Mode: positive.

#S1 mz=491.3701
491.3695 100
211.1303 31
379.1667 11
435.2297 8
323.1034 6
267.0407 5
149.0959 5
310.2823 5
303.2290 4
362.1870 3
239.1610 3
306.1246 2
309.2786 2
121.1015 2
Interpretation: Tentative composition C28H52NaO5+. Retention time: 6.8 min.
Peaks:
- 121.1015: C9H13+
- 149.0959: C10H13O+
- 211.1303: C10H20NaO3+
- 239.1610: C12H24NaO3+
- 303.2290: C18H32NaO2+ (loss of C10H20O3)
- 309.2786: C20H37O2+ (loss of C8H15NaO3)
- 491.3695: precursor

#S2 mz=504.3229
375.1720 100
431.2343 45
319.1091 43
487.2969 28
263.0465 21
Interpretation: Tentatively CC(C)(C)c1cc2c(c(C(C)(C)C)c1)OP(=O)(O)Oc1c(cc(C(C)(C)C)cc1C(C)(C)C)C2 (C29H43O4P, [M+NH4]+). Retention time: 6.7 min.
Chance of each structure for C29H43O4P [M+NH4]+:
- 63% CC(C)(C)c1cc2c(c(C(C)(C)C)c1)OP(=O)(O)Oc1c(cc(C(C)(C)C)cc1C(C)(C)C)C2
- 37% something else
Peaks:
- 263.0465: C13H12O4P+
- 319.1091: C17H20O4P+ (loss of C12H27N)
- 375.1720: C21H28O4P+ (loss of C8H19N)
- 431.2343: C25H36O4P+ (loss of C4H11N)
- 487.2969: C29H44O4P+ (loss of NH3)

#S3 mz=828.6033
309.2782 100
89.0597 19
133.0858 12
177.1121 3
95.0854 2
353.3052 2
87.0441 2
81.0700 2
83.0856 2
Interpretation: Tentatively CCCCCCCCC=CCCCCCCCC(=O)OCCOCCOCCOCCOCCOCCOCCOCCOCCOCCOCCOCCO or a related isomer (C42H82O14, [M+NH4]+). Retention time: 6.6 min.
Chance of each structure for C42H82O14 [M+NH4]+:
- 68% CCCCCCCCC=CCCCCCCCC(=O)OCCOCCOCCOCCOCCOCCOCCOCCOCCOCCOCCOCCO
- 32% something else
Peaks:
- 89.0597: C4H9O2+
- 133.0858: C6H13O3+
- 309.2782: C20H37O2+

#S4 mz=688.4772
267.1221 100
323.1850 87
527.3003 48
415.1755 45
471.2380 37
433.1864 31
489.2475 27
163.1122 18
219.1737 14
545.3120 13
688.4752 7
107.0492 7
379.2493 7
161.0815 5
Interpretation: Likely formula C40H62O8 ([M+NH4]+, ion C40H66NO8+). Retention time: 6.5 min.
Peaks:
- 107.0492: C7H7O+
- 161.0815: C7H13O4+
- 163.1122: C11H15O+
- 219.1737: C15H23O+
- 267.1221: C14H19O5+
- 323.1850: C18H27O5+
- 379.2493: C22H35O5+
- 433.1864: C23H29O8+
- 489.2475: C27H37O8+ (loss of C13H29N)
- 545.3120: C31H45O8+ (loss of C9H21N)
- 688.4752: precursor

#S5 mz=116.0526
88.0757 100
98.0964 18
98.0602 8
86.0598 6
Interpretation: Tentative composition C5H10NS+. Retention time: 6.8 min.

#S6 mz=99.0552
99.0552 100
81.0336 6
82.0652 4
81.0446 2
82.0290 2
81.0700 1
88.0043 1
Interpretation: Likely formula C4H6N2O ([M+H]+, ion C4H7N2O+). Retention time: 6.6 min.

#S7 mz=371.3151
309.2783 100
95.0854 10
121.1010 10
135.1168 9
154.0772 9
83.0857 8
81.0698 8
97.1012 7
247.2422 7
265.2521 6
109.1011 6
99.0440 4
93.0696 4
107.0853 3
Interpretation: Tentatively 2-(2-hydroxyethoxy)ethyl (Z)-octadec-9-enoate, CCCCCCCCC=CCCCCCCCC(=O)OCCOCCO or a related isomer (C22H42O4, [M+H]+). Class: Fatty Acyls. Retention time: 6.8 min.
Chance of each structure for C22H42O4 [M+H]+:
- 55% 2-(2-hydroxyethoxy)ethyl (Z)-octadec-9-enoate, CCCCCCCCC=CCCCCCCCC(=O)OCCOCCO
- 45% something else
Peaks:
- 81.0698: C6H9+
- 83.0857: C6H11+
- 95.0854: C7H11+
- 97.1012: C7H13+
- 99.0440: C5H7O2+
- 109.1011: C8H13+
- 121.1010: C9H13+
- 135.1168: C10H15+
- 265.2521: C18H33O+ (loss of C4H10O3)
- 309.2783: C20H37O2+ (loss of C2H6O2)

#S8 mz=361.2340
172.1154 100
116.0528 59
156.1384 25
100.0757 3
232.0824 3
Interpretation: Tentative composition C18H37N2OS2+. Retention time: 6.6 min.
Chance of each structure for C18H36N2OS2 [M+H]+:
- 14% CCCCN(CCCC)C(=S)OC(=S)N(CCCC)CCCC (in silico)
- 86% something else
Peaks:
- 116.0528: C5H10NS+
- 156.1384: C9H18NO+
- 172.1154: C9H18NS+ (loss of C9H19NOS)

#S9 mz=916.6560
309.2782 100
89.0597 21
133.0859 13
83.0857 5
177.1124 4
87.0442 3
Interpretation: [M+NH4]+ of C46H90O16; probably CCCCCCCCC=CCCCCCCCC(=O)OCCOCCOCCOCCOCCOCCOCCOCCOCCOCCOCCOCCOCCOCCO or a near isomer. Retention time: 6.6 min.
Chance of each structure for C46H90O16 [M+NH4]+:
- 75% CCCCCCCCC=CCCCCCCCC(=O)OCCOCCOCCOCCOCCOCCOCCOCCOCCOCCOCCOCCOCCOCCO
- 25% something else
Peaks:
- 83.0857: C6H11+
- 89.0597: C4H9O2+
- 133.0859: C6H13O3+
- 177.1124: C8H17O4+
- 309.2782: C20H37O2+

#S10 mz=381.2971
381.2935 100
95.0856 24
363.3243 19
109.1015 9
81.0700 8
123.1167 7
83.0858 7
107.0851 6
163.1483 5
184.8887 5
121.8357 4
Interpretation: Fragments with one fitting formula: 163.1483 C12H19+, 123.1167 C9H15+, 109.1015 C8H13+, 107.0851 C8H11+, 95.0856 C7H11+, 83.0858 C6H11+, 81.0700 C6H9+. Retention time: 6.9 min.

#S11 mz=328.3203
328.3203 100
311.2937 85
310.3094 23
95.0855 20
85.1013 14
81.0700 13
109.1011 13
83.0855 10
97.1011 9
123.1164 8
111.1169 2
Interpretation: [M+H]+ of C20H41NO2; probably NAE 18:0, CCCCCCCCCCCCCCCCCC(=O)NCCO or a near isomer. Retention time: 6.5 min.
Chance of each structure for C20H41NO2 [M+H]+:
- 82% NAE 18:0, CCCCCCCCCCCCCCCCCC(=O)NCCO
- 18% something else
Peaks:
- 81.0700: C6H9+
- 83.0855: C6H11+
- 85.1013: C6H13+
- 95.0855: C7H11+
- 97.1011: C7H13+
- 109.1011: C8H13+
- 123.1164: C9H15+
- 310.3094: C20H40NO+ (loss of H2O)
- 311.2937: C20H39O2+ (loss of NH3)
- 328.3203: precursor

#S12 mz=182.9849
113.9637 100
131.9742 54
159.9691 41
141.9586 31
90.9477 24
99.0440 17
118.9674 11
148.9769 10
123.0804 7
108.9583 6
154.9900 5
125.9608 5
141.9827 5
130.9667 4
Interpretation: Reads as inorganic or metal-containing ion. Retention time: 6.5 min.

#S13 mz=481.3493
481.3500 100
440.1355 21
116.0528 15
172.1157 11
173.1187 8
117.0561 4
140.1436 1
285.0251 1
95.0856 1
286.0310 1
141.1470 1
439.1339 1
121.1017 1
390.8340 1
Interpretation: Tentative composition C26H50NaO6+. Another ion of the same compound would help confirm this. Retention time: 6.8 min.

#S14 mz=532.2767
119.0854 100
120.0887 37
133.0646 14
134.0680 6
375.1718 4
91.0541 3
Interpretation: Fragments with one fitting formula: 119.0854 C9H11+. Formula candidates: C29H39N3NaO5+ (97% of fragment height). Retention time: 6.5 min.

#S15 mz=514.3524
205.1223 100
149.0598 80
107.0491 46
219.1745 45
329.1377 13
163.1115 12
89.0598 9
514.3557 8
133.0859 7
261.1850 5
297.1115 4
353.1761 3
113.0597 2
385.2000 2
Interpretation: Likely formula C31H44O5 ([M+NH4]+, ion C31H48NO5+). Retention time: 6.7 min.
Chance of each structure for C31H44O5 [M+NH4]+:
- 15% Cc1cc(CCC(=O)O)cc(C(C)(C)C)c1OC(=O)CCc1cc(C(C)(C)C)c(O)c(C(C)(C)C)c1
- 85% something else
Peaks:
- 107.0491: C7H7O+
- 149.0598: C9H9O2+
- 163.1115: C11H15O+
- 205.1223: C13H17O2+
- 219.1745: C15H23O+
- 261.1850: C17H25O2+
- 329.1377: C19H21O5+ (loss of C12H27N)
- 514.3557: precursor

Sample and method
Organism: Homo sapiens
Mass spectrometer: Q Exactive
Material: tooth powder
Method: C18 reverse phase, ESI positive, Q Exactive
Extract: methanol-water (1:1)
Clinical group: no disease reported
Dataset: phase2 1000 teeth
Repository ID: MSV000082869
